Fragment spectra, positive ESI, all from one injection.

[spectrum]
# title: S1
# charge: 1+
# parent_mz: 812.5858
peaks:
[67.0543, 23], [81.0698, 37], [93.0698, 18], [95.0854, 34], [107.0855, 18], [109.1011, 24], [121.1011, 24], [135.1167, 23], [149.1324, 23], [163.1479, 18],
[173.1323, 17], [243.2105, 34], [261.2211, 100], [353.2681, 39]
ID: Low-mass fragments fit 173.1323 C13H17+, 163.1479 C12H19+, 149.1324 C11H17+, 135.1167 C10H15+, 109.1011 C8H13+, 107.0855 C8H11+, 95.0854 C7H11+, 93.0698 C7H9+, 81.0698 C6H9+, 67.0543 C5H7+. It comes off at 572 s.

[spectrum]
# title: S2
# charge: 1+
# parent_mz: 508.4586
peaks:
[57.0701, 31] = C4H9+, [69.0699, 8] = C5H9+, [71.0855, 34] = C5H11+, [81.0699, 12] = C6H9+, [83.0855, 10] = C6H11+, [85.1011, 25] = C6H13+, [89.0596, 100], [95.0855, 8] = C7H11+, [97.1012, 10] = C7H13+, [133.0859, 54],
[177.1120, 11], [239.1488, 21] = C10H23O6+, [463.3777, 11], [491.4299, 28] = C28H59O6+ loss of NH3
ID: [M+NH4]+ of C28H58O6; a weak lead is 2-[2-[2-[2-(2-octadecoxyethoxy)ethoxy]ethoxy]ethoxy]ethanol, CCCCCCCCCCCCCCCCCCOCCOCCOCCOCCOCCO or something close to it. Class: Organooxygen compounds. It comes off at 566 s.
Chance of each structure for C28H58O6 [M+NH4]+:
56% 2-[2-[2-[2-(2-octadecoxyethoxy)ethoxy]ethoxy]ethoxy]ethanol, CCCCCCCCCCCCCCCCCCOCCOCCOCCOCCOCCO
44% other

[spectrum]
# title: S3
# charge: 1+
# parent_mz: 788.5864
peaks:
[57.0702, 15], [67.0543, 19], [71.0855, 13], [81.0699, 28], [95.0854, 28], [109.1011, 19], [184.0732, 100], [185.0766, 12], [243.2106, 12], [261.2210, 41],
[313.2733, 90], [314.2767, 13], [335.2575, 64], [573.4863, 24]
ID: Low-mass fragments fit 109.1011 C8H13+, 95.0854 C7H11+, 81.0699 C6H9+, 71.0855 C5H11+, 67.0543 C5H7+, 57.0702 C4H9+. It comes off at 565 s.

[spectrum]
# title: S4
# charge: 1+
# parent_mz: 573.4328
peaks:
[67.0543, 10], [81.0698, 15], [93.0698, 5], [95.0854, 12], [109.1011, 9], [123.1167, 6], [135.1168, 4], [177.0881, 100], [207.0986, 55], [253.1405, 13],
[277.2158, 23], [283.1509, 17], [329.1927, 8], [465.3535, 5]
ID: Ion formula probably C35H58NO5+. What was isolated is the M+1 isotope of that ion. It comes off at 570 s.

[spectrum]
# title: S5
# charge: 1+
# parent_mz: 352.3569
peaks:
[57.0701, 36] = C4H9+, [69.0699, 43] = C5H9+, [71.0855, 26] = C5H11+, [81.0698, 52] = C6H9+, [83.0854, 50] = C6H11+, [95.0854, 49] = C7H11+, [97.1011, 51] = C7H13+, [109.1011, 35] = C8H13+, [121.1011, 30], [135.1167, 34] = C10H15+,
[149.1324, 26] = C11H17+, [261.2211, 38], [335.3300, 34] = C23H43O+ loss of NH3, [352.3568, 100] = C23H46NO+ (precursor)
ID: C23H46NO+; most likely C23H45NO as [M+H]+. No structure assigned. It comes off at 571 s.

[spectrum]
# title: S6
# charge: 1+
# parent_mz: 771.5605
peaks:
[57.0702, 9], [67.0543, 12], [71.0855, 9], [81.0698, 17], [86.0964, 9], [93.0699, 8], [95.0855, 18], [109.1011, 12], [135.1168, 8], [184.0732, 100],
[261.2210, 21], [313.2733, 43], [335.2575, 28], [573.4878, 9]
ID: Low-mass fragments fit 135.1168 C10H15+, 109.1011 C8H13+, 95.0855 C7H11+, 93.0699 C7H9+, 86.0964 C5H12N+, 81.0698 C6H9+, 71.0855 C5H11+, 67.0543 C5H7+, 57.0702 C4H9+. It comes off at 566 s.

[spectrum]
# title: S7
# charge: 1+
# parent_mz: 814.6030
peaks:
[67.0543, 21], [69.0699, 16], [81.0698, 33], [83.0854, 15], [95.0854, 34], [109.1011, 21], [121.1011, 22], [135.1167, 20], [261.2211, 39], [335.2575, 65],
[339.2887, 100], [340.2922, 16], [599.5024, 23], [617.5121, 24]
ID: Low-mass fragments fit 135.1167 C10H15+, 109.1011 C8H13+, 95.0854 C7H11+, 83.0854 C6H11+, 81.0698 C6H9+, 69.0699 C5H9+, 67.0543 C5H7+. It comes off at 566 s.

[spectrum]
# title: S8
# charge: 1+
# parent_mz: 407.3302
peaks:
[57.0701, 20] = C4H9+, [69.0699, 100] = C5H9+, [81.0698, 12] = C6H9+, [83.0854, 27] = C6H11+, [154.0497, 60], [155.0853, 24] = C12H11+, [157.1010, 24] = C12H13+, [195.1166, 15] = C15H15+, [197.1324, 13] = C15H17+, [209.1322, 20] = C16H17+,
[210.1124, 41], [249.1635, 13] = C19H21+, [251.1791, 53] = C19H23+, [375.3040, 18] = C28H39+ loss of CH4O
ID: Ion formula probably C29H43O+. It comes off at 575 s.
Chance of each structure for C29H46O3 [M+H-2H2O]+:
17% COC1C=C2C(=CCC3(C)C2CCC3C(C)C=CC(C)C(C)C)C2(C)CCC(O)CC12O
83% other

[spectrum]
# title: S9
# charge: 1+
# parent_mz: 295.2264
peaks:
[67.0543, 37] = C5H7+, [71.0855, 57] = C5H11+, [81.0698, 45] = C6H9+, [83.0854, 28] = C6H11+, [93.0698, 42] = C7H9+, [95.0854, 42] = C7H11+, [99.0804, 58] = C6H11O+, [107.0854, 33] = C8H11+, [121.1011, 26], [135.1168, 30] = C10H15+,
[151.1116, 42] = C10H15O+, [161.1320, 28] = C12H17+, [179.1427, 45] = C12H19O+, [277.2159, 100] = C18H29O2+ loss of H2O
ID: Tentatively the lipid FA 18:3;O (C18H30O3, [M+H]+). It comes off at 569 s.

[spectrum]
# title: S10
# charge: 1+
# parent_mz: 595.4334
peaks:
[81.0698, 4], [95.0854, 4] = C7H11+, [109.1011, 2], [315.1926, 18] = C18H28NaO3+, [317.2082, 100] = C18H30NaO3+, [318.2115, 9], [319.2238, 9] = C18H32NaO3+, [595.4318, 64] = C36H60NaO5+ (precursor)
ID: Ion formula probably C36H60NaO5+. It comes off at 573 s.

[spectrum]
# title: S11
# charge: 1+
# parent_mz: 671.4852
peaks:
[67.0543, 4] = C5H7+, [81.0698, 4] = C6H9+, [95.0854, 4] = C7H11+, [109.1011, 5] = C8H13+, [119.0854, 7] = C9H11+, [125.0960, 3] = C8H13O+, [189.1120, 3] = C9H17O4+, [227.1274, 6] = C12H19O4+, [333.2030, 12] = C18H30NaO4+, [335.2186, 26] = C18H32NaO4+,
[336.2217, 3], [391.2451, 7] = C21H36NaO5+, [399.2367, 4] = C21H35O7+, [671.4841, 100] = C39H68NaO7+ (precursor)
ID: Ion formula probably C39H68NaO7+. It comes off at 568 s.

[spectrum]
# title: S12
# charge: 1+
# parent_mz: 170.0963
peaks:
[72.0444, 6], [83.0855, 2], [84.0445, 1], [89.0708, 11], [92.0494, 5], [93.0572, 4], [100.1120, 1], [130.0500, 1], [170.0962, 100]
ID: Composition C12H12N+; not identified further. It comes off at 571 s.

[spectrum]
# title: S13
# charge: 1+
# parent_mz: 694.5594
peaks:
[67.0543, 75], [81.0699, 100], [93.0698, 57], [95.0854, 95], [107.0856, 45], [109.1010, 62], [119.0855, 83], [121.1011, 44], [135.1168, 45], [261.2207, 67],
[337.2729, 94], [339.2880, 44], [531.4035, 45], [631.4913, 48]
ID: Low-mass fragments fit 135.1168 C10H15+, 119.0855 C9H11+, 109.1010 C8H13+, 107.0856 C8H11+, 95.0854 C7H11+, 93.0698 C7H9+, 81.0699 C6H9+, 67.0543 C5H7+. Ranked ion formulas (unconfirmed): C41H76NO7+, score 0.45. It comes off at 571 s.

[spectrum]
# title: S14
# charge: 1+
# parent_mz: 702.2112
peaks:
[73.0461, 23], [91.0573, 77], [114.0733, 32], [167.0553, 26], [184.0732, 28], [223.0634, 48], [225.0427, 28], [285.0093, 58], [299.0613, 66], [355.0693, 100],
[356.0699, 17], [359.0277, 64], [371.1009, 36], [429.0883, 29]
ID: Likely siloxane background ion. It comes off at 572 s.

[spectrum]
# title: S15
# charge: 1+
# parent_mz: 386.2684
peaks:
[95.0854, 7] = C7H11+, [170.1173, 48] = C9H16NO2+, [173.1322, 30] = C13H17+, [175.1479, 11] = C13H19+, [182.1173, 7] = C10H16NO2+, [191.1792, 16] = C14H23+, [196.0964, 9] = C10H14NO3+, [196.1331, 26] = C11H18NO2+, [199.1479, 8] = C15H19+, [214.1071, 100],
[215.1109, 6], [368.2578, 59] = C24H34NO2+ loss of H2O, [369.2608, 10], [386.2680, 90] = C24H36NO3+ (precursor)
ID: C24H36NO3+; most likely C24H35NO3 as [M+H]+. No structure assigned. It comes off at 569 s.

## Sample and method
Organism: Alternaria
Acquired on: Q Exactive
Time: 3 weeks
Material: fungal culture extract
Method: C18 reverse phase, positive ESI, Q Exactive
Extract: ethyl acetate
Data set: Chemical and Genetic Fungal Diversity
